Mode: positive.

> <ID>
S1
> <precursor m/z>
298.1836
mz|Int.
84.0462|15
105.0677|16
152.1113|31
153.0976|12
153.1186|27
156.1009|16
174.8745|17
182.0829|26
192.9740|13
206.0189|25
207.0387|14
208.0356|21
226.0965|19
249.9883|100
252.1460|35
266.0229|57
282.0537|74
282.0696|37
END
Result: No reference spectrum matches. Formula: undetermined. Retention time: 14.4 min.

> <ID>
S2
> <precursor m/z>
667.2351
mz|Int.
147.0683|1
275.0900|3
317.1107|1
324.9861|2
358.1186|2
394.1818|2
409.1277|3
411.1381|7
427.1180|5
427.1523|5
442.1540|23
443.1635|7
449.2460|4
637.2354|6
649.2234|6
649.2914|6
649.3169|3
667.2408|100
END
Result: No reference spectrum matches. Ranked ion formulas (unconfirmed): C30H39N2O15+ (84% of fragment height). Retention time: 14.4 min.

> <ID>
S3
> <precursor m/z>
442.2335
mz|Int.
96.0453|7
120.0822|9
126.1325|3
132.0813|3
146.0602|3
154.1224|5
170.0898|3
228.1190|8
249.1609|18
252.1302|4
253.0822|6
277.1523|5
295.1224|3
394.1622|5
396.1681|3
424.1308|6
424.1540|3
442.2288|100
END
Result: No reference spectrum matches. Formula: undetermined. Small ions: 132.0813 C9H10N+, 120.0822 C8H10N+, 96.0453 C5H6NO+. Possible markers: 120.0822 (phenylalanine immonium). Retention time: 14.4 min.

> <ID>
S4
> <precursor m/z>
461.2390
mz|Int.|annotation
72.0793|11|
86.0968|100|C5H12N+
111.0438|8|C6H7O2+
116.0706|11|C5H10NO2+
120.0819|78|C8H10N+
155.0811|21|C7H11N2O2+
166.0850|69|
183.0744|15|
215.1382|11|C10H19N2O3+
219.1465|38|C8H19N4O3+
247.1463|27|C14H19N2O2+
255.1330|15|C12H19N2O4+
268.1652|46|C13H22N3O3+
279.1681|36|C10H23N4O5+
296.1612|45|C14H22N3O4+
346.2071|16|
415.2479|18|
443.2301|28|C23H31N4O5+
END
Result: Ion formula probably C23H33N4O6+. Retention time: 14.4 min.

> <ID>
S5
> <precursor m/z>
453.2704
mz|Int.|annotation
70.0674|42|
84.0411|12|
86.0975|71|C5H12N+
116.0712|100|C5H10NO2+
166.0881|11|
181.0474|10|C7H7N3O3+•
197.1281|51|C10H17N2O2+
227.0630|11|
229.1548|19|C11H21N2O3+
263.1225|12|C10H19N2O6+
310.1805|20|C20H24NO2+
310.1943|17|
310.2183|20|C21H28NO+
338.1985|21|C18H28NO5+
382.1483|15|
435.1241|12|
435.1971|16|
453.2692|12|C22H37N4O6+ precursor
END
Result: Ion formula probably C22H37N4O6+. Retention time: 14.4 min.

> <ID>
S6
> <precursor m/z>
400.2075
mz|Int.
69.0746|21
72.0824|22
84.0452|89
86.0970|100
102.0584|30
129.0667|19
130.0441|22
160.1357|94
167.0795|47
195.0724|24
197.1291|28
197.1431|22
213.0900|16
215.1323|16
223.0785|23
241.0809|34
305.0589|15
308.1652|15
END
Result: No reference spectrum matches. Formula: undetermined. Precursor loses C8H13NO5 to 197.1291. Small ions: 86.0970 C5H12N+, 84.0452 C4H6NO+. Possible markers: 86.0970 (leucine or isoleucine immonium), 84.0452 (glutamate or glutamine fragment). Retention time: 14.4 min.

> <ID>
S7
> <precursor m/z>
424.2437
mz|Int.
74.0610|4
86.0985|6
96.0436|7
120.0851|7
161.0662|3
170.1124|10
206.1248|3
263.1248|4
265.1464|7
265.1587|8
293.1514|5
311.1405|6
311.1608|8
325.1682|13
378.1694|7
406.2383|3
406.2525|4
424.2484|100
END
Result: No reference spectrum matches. Formula: undetermined. Small ions: 74.0610 C3H8NO+. Retention time: 14.4 min.

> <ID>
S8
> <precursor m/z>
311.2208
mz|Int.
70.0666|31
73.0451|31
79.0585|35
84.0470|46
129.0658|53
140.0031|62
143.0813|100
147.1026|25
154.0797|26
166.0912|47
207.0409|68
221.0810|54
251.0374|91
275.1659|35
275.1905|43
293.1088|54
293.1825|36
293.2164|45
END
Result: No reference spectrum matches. Formula: undetermined. Small ions: 147.1026 C7H15O3+. Retention time: 14.4 min.

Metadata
Source given for the study: vinegar
Instrument: Agilent 5977B,  TripleTOF5600
This injection: material: commercial vinegar
Data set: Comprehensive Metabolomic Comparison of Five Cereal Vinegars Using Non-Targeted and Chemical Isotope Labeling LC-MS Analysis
